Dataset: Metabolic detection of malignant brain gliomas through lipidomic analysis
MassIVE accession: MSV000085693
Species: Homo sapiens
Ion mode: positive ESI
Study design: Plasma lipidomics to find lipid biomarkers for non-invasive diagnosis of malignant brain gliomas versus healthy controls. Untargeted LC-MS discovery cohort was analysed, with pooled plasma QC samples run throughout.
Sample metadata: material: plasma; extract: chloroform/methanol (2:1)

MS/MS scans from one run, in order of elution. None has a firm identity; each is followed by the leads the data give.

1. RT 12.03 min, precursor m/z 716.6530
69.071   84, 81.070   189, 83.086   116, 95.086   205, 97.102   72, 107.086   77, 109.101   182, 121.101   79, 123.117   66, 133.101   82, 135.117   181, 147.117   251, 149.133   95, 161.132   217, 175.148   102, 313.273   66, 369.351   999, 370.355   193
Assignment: Main product ions: 369.351 C27H45+, 147.117 C11H15+. Tentatively CCCCCCCCCCCCCCCC(=O)OC(CO)COC1CCC2(C)C(=CCC3C2CCC2(C)C(C(C)CCCC(C)C)CCC32)C1 or a related isomer (C46H82O4, [M+NH4]+). Class: Steroids and steroid derivatives. (p = 0.51).
Candidates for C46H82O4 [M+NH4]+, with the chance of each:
CCCCCCCCCCCCCCCC(=O)OC(CO)COC1CCC2(C)C(=CCC3C2CCC2(C)C(C(C)CCCC(C)C)CCC32)C1 (0.36)
CCCCCCCCCCCCCCCC(=O)OCC(O)COC1CCC2(C)C(=CCC3C2CCC2(C)C(C(C)CCCC(C)C)CCC32)C1 (in silico) (0.03)
other (0.61)

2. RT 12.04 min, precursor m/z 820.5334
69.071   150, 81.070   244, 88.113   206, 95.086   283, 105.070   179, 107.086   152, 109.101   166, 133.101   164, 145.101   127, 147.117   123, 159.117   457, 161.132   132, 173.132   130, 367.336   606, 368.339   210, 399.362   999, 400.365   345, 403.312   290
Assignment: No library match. No formula scored well. By mass alone: 159.117 C12H15+, 133.101 C10H13+, 109.101 C8H13+, 107.086 C8H11+, 105.070 C8H9+, 95.086 C7H11+, 88.113 C5H14N+, 81.070 C6H9+.

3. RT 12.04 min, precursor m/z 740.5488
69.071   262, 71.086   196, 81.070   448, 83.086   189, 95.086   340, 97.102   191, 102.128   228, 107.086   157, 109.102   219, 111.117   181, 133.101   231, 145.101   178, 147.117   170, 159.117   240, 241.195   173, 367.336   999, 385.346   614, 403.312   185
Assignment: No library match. Candidate ion formulas, none certain: C38H78NO12+ (score 0.30, explains 96%); C45H74NO7+ (score 0.09, explains 96%). By mass alone: 159.117 C12H15+, 133.101 C10H13+, 109.102 C8H13+, 102.128 C6H16N+, 95.086 C7H11+, 81.070 C6H9+, 71.086 C5H11+, 69.071 C5H9+.

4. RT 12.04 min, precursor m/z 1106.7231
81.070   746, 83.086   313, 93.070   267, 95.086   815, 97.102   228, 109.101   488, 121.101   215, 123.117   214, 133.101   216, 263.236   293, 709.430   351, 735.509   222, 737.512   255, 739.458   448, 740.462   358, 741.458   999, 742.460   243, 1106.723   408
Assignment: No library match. No formula scored well. By mass alone: 133.101 C10H13+, 121.101 C9H13+, 109.101 C8H13+, 97.102 C7H13+, 95.086 C7H11+, 93.070 C7H9+, 83.086 C6H11+, 81.070 C6H9+.

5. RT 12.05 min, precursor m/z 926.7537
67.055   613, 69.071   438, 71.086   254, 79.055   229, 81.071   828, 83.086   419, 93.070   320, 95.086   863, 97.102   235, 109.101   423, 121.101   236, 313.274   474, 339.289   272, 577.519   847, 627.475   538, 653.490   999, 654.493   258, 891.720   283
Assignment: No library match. No formula scored well. Mass differences fit H2O + NH3 to 891.720. By mass alone: 109.101 C8H13+, 95.086 C7H11+, 93.070 C7H9+, 83.086 C6H11+, 81.071 C6H9+, 71.086 C5H11+, 69.071 C5H9+, 67.055 C5H7+.

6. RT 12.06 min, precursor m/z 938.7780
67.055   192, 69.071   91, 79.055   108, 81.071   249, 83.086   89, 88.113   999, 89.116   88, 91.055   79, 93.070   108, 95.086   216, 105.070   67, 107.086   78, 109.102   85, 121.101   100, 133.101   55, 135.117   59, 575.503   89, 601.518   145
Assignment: Ion formula probably C59H104NO7+. Another ion of the same compound would help confirm this. (p = 0.65)

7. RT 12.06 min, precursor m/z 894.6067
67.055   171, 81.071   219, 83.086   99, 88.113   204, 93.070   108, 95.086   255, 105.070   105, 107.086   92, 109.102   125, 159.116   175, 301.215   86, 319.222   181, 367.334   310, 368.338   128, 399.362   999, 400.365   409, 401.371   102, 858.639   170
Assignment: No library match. No formula scored well. By mass alone: 109.102 C8H13+, 105.070 C8H9+, 95.086 C7H11+, 93.070 C7H9+, 88.113 C5H14N+, 83.086 C6H11+, 81.071 C6H9+, 67.055 C5H7+.

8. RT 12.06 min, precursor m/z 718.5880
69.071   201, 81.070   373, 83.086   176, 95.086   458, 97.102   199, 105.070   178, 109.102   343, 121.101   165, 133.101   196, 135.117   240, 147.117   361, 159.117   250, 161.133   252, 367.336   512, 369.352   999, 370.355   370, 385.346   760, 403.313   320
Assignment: Ion formula probably C45H81ClNO3+. (p = 0.53)

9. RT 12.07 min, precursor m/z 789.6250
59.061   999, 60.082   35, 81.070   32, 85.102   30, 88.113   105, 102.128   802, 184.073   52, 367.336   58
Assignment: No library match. No formula scored well. By mass alone: 102.128 C6H16N+, 88.113 C5H14N+, 59.061 C2H7N2+.

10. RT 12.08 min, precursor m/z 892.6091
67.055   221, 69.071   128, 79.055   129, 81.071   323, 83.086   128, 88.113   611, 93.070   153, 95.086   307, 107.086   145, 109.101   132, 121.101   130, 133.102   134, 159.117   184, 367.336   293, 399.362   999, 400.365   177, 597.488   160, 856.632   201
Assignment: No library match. No formula scored well. Mass differences fit HCl to 856.632. By mass alone: 159.117 C12H15+, 133.102 C10H13+, 107.086 C8H11+, 95.086 C7H11+, 93.070 C7H9+, 88.113 C5H14N+, 81.071 C6H9+, 67.055 C5H7+.

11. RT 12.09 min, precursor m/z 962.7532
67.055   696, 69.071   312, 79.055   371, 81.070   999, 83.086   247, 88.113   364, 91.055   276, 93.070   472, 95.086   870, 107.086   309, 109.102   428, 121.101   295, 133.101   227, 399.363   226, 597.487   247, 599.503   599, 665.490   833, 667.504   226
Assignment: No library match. No formula scored well. By mass alone: 109.102 C8H13+, 95.086 C7H11+, 93.070 C7H9+, 88.113 C5H14N+, 81.070 C6H9+, 79.055 C6H7+, 69.071 C5H9+, 67.055 C5H7+.

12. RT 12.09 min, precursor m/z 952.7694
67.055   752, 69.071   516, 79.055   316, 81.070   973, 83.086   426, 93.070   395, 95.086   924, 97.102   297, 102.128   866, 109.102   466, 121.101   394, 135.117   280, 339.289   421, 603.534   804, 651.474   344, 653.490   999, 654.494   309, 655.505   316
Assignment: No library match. No formula scored well. By mass alone: 109.102 C8H13+, 102.128 C6H16N+, 95.086 C7H11+, 93.070 C7H9+, 83.086 C6H11+, 81.070 C6H9+, 69.071 C5H9+, 67.055 C5H7+.

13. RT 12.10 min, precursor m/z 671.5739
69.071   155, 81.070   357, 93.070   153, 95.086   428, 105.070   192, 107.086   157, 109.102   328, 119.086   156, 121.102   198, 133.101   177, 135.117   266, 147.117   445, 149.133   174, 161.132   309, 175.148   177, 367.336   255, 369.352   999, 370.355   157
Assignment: Ion formula probably C47H75O2+. Another ion of the same compound would help confirm this. (p = 0.76)

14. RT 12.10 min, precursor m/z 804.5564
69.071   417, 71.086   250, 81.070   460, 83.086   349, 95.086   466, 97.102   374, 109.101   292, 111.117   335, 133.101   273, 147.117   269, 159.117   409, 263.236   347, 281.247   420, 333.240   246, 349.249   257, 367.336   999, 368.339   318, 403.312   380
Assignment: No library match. No formula scored well. By mass alone: 159.117 C12H15+, 111.117 C8H15+, 109.101 C8H13+, 97.102 C7H13+, 95.086 C7H11+, 83.086 C6H11+, 81.070 C6H9+, 69.071 C5H9+.

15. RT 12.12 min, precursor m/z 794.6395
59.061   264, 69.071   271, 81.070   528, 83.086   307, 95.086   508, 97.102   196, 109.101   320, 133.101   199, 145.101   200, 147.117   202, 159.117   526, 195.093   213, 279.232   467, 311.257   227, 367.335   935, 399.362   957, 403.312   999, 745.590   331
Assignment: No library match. No formula scored well. By mass alone: 159.117 C12H15+, 147.117 C11H15+, 109.101 C8H13+, 95.086 C7H11+, 83.086 C6H11+, 81.070 C6H9+, 69.071 C5H9+, 59.061 C2H7N2+.
